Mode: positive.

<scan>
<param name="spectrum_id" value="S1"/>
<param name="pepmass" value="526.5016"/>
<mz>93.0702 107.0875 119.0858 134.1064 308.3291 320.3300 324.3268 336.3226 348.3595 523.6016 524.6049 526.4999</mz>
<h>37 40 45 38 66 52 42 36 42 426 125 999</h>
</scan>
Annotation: Low-mass fragments fit 119.0858 C9H11+, 93.0702 C7H9+. No formula scored well. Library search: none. tR 719 s.

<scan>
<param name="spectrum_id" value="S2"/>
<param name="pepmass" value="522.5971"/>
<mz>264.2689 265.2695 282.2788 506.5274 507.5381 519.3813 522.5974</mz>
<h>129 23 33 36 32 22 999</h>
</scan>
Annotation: Best ion formula, uncertain: C36H76N+. A better scan would help confirm this. tR 681 s.

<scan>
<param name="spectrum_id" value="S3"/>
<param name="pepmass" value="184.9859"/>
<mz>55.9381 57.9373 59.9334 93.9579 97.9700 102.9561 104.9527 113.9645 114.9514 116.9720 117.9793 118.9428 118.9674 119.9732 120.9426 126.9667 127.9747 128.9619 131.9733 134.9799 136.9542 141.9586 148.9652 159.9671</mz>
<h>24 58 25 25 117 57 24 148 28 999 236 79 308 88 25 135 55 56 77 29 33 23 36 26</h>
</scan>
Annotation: Likely inorganic or metal-containing ion. (p = 0.80). tR 796 s.

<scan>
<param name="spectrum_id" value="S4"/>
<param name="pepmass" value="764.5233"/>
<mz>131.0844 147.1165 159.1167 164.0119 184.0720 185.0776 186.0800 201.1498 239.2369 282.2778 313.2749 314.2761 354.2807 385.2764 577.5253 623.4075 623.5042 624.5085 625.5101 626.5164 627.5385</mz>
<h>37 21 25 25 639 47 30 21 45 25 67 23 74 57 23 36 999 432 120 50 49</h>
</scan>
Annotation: Ion formula C43H75NO8P+; adduct and structure open. tR 792 s.

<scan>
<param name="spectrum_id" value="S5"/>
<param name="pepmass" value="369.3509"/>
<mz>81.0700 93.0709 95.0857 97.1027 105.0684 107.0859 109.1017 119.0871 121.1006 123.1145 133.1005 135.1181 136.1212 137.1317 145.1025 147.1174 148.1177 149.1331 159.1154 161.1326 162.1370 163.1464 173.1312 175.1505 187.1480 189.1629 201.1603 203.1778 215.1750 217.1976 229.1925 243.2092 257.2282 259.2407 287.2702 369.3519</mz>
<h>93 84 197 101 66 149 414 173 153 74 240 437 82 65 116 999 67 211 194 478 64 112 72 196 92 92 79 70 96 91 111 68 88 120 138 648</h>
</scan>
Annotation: C27H45+; most likely C27H48O2 as [M+H-2H2O]+. No structure assigned. Class: Steroids and steroid derivatives. A better scan would help confirm this. (p = 0.73). tR 662 s.
Peak assignments: m/z 369.3519 precursor; m/z 257.2282 C19H29+ (C8H16 lost); m/z 187.1480 C14H19+ (C13H26 lost); m/z 161.1326 C12H17+; m/z 149.1331 C11H17+; m/z 147.1174 C11H15+; m/z 145.1025 C11H13+; m/z 135.1181 C10H15+; m/z 121.1006 C9H13+; m/z 109.1017 C8H13+; m/z 107.0859 C8H11+; m/z 95.0857 C7H11+; m/z 93.0709 C7H9+; m/z 81.0700 C6H9+
Possible structures for C27H48O2 [M+H-2H2O]+ (probability): 0.10 5-beta-cholestan-3-beta,6-beta-diol, CC(C)CCCC(C)C1CCC2C3CC(O)C4CC(O)CCC4(C)C3CCC12C; 0.05 CC(C)CCCC(C)C1CCC2C3CCC4CC(O)CC(O)C4(C)C3CCC12C; 0.04 5beta-cholestane-3alpha,7alpha-diol, CC(C)CCCC(C)C1CCC2C3C(O)CC4CC(O)CCC4(C)C3CCC12C; 0.04 5alpha-Hydroxycholesterol, CC(C)CCCC(C)C1CCC2C3CCC4(O)CC(O)CCC4(C)C3CCC12C; 0.77 none of these

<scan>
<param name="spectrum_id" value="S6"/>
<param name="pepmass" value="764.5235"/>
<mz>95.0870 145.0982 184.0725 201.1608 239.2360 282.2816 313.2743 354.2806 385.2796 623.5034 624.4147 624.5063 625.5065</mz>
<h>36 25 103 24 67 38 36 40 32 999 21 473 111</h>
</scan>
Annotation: Ion formula C43H75NO8P+; adduct and structure open. tR 667 s.

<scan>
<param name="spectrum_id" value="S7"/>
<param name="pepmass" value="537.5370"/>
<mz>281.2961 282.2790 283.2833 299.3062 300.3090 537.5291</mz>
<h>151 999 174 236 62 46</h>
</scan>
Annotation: Ion formula C34H69N2O2+; adduct and structure open. tR 718 s.

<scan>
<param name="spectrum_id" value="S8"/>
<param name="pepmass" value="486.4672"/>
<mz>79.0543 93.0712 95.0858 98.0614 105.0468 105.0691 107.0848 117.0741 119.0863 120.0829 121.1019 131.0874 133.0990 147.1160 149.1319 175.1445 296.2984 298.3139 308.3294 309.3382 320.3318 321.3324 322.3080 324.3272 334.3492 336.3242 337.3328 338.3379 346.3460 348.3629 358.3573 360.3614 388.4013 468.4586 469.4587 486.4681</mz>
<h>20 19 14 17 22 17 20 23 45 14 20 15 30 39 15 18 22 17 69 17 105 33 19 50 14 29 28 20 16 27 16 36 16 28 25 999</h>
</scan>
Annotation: Best ion formula, uncertain: C33H60NO+. A better scan would help confirm this. tR 690 s.

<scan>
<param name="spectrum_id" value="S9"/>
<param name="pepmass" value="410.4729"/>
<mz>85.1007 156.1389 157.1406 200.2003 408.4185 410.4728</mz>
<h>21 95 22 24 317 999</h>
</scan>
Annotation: Best ion formula, uncertain: C28H60N+. A better scan would help confirm this. tR 662 s.

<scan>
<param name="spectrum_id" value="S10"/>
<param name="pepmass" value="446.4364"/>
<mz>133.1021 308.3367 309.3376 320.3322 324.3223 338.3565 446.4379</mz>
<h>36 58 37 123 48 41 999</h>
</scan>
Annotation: Best ion formula, uncertain: C30H56NO+. (p = 0.50). tR 662 s.
Peak assignments: m/z 446.4379 precursor; m/z 320.3322 C22H42N+ (C8H14O lost); m/z 133.1021 C10H13+
Possible structures for C30H55NO [M+H]+ (probability): 0.15 CC(C)CCCC(C)C1CCC2C3CCC4CC(OCCCN)CCC4(C)C3CCC12C; 0.85 none of these

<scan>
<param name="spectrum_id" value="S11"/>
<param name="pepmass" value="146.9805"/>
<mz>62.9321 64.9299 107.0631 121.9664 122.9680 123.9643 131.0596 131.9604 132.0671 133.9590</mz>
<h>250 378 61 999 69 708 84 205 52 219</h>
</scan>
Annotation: Likely inorganic or metal-containing ion. (p = 0.80). tR 787 s.

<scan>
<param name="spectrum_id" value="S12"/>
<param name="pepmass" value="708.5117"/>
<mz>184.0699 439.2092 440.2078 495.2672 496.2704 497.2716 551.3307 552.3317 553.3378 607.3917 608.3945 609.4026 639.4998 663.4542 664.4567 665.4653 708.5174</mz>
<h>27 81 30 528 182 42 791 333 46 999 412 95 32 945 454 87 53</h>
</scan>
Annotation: Neutral losses: C2H7N to 663.4542. Formula candidates: C44H71NO4P+ 0.09. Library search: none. tR 706 s.

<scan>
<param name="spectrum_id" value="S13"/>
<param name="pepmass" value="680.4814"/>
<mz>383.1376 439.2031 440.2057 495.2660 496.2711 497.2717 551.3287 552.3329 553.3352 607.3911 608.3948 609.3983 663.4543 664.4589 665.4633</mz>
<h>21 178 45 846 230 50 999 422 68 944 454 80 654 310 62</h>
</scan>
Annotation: Likely Tris(2,4-di-tert-butylphenyl)phosphate, CC(C)(C)c1ccc(OP(=O)(Oc2ccc(C(C)(C)C)cc2C(C)(C)C)Oc2ccc(C(C)(C)C)cc2C(C)(C)C)c(C(C)(C)C)c1 (C42H63O4P, [M+NH4]+). Class: Organic phosphoric acids and derivatives. (p = 0.83). tR 710 s.
Peak assignments: m/z 663.4543 C42H64O4P+ (NH3 lost); m/z 607.3911 C38H56O4P+ (C4H11N lost); m/z 551.3287 C34H48O4P+ (C8H19N lost); m/z 495.2660 C30H40O4P+ (C12H27N lost)
Possible structures for C42H63O4P [M+NH4]+ (probability): 0.83 Tris(2,4-di-tert-butylphenyl)phosphate, CC(C)(C)c1ccc(OP(=O)(Oc2ccc(C(C)(C)C)cc2C(C)(C)C)Oc2ccc(C(C)(C)C)cc2C(C)(C)C)c(C(C)(C)C)c1; 0.17 none of these

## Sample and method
Source given for the study: food metagenome
Acquired on: maXis
Preparation in this study: Food samples extracted following Global FoodOmics protocol; analysed by untargeted LC-MS/MS on a maXis qTOF instrument; injection volume and dilution vary.
Method: dilution 5x
Material: xs trout
Study: GFOP - subsets - Qemistree
